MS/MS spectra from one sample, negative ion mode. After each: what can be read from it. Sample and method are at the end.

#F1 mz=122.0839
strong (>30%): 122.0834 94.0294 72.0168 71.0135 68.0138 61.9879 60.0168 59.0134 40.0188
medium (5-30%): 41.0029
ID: No confident formula. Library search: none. It comes off at 4.0 min. Collision energy 35.

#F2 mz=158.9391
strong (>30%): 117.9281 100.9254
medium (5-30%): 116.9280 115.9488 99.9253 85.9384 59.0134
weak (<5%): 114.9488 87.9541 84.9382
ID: Likely inorganic or metal-containing ion. It comes off at 4.1 min. Collision energy 35.

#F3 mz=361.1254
strong (>30%): 117.0551 [C5H9O3-] 116.9280
medium (5-30%): 71.0498 [C4H7O-]
weak (<5%): 243.0615 110.0242
ID: Ion formula probably C14H21N2O9-. It comes off at 4.0 min. Collision energy 35.

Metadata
Organism or sample type: Homo sapiens
Instrument: Thermo Orbitrap Fusion Lumos Tribrid
Sample: treatment: CD19 CAR T cell therapy; clinical group: leukemia, long-term responder to CD19 CAR T therapy; method: HILIC negative; time: day 28 after CAR T infusion; material: bone marrow serum; sample source: Bone marrow serum
Dataset: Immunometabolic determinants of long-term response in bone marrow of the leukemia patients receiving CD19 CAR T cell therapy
